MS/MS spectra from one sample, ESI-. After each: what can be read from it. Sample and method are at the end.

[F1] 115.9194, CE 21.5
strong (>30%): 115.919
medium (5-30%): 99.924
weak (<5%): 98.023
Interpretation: Reads as inorganic or metal-containing ion. RT 842 s.

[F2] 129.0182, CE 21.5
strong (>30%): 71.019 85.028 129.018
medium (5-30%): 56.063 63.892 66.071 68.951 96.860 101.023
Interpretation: Precursor loses CO to 101.023, CO2 to 85.028. No confident formula. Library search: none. RT 842 s.

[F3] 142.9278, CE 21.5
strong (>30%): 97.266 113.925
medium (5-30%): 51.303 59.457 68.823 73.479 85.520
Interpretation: Reads as inorganic or metal-containing ion. A better scan would help confirm this. The spectrum may be mixed. RT 842 s.

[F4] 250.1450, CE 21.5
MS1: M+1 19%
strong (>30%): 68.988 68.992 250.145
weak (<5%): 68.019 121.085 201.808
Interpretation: Reads as inorganic or metal-containing ion. A better scan would help confirm this. RT 843 s.

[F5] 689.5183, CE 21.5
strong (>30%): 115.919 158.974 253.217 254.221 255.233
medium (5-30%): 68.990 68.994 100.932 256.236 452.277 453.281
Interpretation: Reads as inorganic or metal-containing ion. A better scan would help confirm this. The spectrum may be mixed. RT 846 s.

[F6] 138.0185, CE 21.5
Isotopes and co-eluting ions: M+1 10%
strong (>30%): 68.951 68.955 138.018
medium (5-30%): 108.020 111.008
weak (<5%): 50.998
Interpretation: Reads as inorganic or metal-containing ion. RT 847 s.

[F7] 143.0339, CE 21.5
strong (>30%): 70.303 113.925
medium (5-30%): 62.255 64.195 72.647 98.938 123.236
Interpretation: Reads as inorganic or metal-containing ion. The spectrum may be mixed. RT 848 s.

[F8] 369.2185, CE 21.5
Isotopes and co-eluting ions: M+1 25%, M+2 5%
strong (>30%): 233.165 [C14H21N2O-] 295.181 [C19H23N2O- loss of C3H6O2]
medium (5-30%): 77.963 84.878 305.937
Interpretation: Tentative composition C22H29N2O3-. RT 848 s.

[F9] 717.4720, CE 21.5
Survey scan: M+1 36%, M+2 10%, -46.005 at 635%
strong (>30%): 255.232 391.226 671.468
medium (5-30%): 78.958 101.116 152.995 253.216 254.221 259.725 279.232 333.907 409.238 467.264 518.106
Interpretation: Ion formula C38H70O10P-; adduct and structure open. RT 849 s.

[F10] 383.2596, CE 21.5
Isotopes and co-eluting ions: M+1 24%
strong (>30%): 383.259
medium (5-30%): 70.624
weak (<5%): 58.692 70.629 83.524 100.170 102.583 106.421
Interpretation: Ion formula C25H35O3-; adduct and structure open. A better scan would help confirm this. RT 849 s.

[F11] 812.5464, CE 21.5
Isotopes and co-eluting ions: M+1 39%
strong (>30%): 68.964 279.233 [C18H31O2-] 281.249 [C18H33O2-] 812.541 [C44H79NO10P- (precursor)]
medium (5-30%): 281.277
weak (<5%): 65.931 111.041 262.192 592.801 598.483 676.286 766.499
Interpretation: Ion formula C44H79NO10P-; adduct and structure open. Class: Glycerophospholipids. A better scan would help confirm this. RT 849 s.

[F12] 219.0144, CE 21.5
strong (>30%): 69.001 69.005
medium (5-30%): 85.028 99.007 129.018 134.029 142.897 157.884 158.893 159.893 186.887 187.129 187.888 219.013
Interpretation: Reads as inorganic or metal-containing ion. A better scan would help confirm this. RT 851 s.

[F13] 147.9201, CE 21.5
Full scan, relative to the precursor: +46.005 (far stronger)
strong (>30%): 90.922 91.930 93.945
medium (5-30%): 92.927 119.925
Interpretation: Reads as inorganic or metal-containing ion. RT 851 s.

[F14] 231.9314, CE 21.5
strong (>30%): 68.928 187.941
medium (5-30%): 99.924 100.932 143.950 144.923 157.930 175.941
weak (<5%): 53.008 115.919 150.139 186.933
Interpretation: Reads as inorganic or metal-containing ion. RT 851 s.

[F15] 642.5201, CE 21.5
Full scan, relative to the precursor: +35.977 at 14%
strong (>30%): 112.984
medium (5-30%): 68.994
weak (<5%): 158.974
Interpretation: Reads as inorganic or metal-containing ion. RT 851 s.

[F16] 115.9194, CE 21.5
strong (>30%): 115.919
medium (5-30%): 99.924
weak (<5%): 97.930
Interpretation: Reads as inorganic or metal-containing ion. A better scan would help confirm this. RT 852 s.

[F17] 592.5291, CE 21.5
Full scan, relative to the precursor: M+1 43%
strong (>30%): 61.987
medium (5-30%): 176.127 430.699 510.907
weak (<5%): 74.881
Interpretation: Reads as inorganic or metal-containing ion. RT 853 s.

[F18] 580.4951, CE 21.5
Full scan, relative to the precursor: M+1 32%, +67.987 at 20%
strong (>30%): 534.489 [C34H64NO3- loss of CH2O2]
medium (5-30%): 71.022 214.879 549.577
weak (<5%): 91.021 205.255
Interpretation: Tentative composition C35H66NO5-. RT 854 s.

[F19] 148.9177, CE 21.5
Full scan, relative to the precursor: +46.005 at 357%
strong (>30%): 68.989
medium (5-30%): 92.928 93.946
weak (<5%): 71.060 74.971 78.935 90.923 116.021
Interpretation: Reads as inorganic or metal-containing ion. A better scan would help confirm this. RT 854 s.

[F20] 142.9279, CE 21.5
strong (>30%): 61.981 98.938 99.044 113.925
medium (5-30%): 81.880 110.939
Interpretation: Reads as inorganic or metal-containing ion. The spectrum may be mixed. RT 854 s.

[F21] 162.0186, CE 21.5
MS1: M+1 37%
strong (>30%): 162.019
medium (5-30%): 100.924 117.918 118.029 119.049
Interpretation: Reads as inorganic or metal-containing ion. A better scan would help confirm this. RT 855 s.

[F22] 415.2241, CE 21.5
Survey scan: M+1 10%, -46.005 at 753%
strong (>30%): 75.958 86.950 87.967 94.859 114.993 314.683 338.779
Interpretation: Tentative composition C23H31N2O5-. This ion alone may not settle the call. Some main peaks are unassigned, so the spectrum may be mixed. RT 855 s.

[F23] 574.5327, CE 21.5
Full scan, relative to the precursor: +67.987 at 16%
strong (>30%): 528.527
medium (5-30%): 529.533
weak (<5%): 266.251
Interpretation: Reads as inorganic or metal-containing ion. A better scan would help confirm this. RT 857 s.

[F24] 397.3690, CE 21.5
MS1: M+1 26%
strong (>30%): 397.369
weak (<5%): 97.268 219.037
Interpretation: Ion formula C25H49O3-; adduct and structure open. A better scan would help confirm this. RT 857 s.

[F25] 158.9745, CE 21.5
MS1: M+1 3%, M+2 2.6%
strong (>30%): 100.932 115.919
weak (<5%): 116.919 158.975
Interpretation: Reads as inorganic or metal-containing ion. RT 858 s.

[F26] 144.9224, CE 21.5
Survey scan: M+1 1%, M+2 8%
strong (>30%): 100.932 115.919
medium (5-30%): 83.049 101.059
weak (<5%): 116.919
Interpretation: Reads as inorganic or metal-containing ion. RT 858 s.

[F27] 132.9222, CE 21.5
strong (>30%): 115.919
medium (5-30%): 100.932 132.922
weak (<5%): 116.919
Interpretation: Reads as inorganic or metal-containing ion. A better scan would help confirm this. RT 858 s.

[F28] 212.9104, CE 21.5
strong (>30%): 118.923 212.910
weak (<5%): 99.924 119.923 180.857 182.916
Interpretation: Reads as inorganic or metal-containing ion. RT 858 s.

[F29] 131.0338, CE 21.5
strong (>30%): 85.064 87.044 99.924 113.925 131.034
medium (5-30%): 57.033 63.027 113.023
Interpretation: Precursor loses CO2 to 87.044. No confident formula. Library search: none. The spectrum may be mixed. RT 858 s.

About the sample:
Organism or sample type: Solanum lycopersicum
MS platform: Thermo Q Exactive Plus Orbitrap
Extract: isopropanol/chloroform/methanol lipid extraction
Material: roots
Treatment: hypoxia (48 h waterlogging)
Strain: Moneymaker
Method: C30 reversed phase, negative mode
Dataset: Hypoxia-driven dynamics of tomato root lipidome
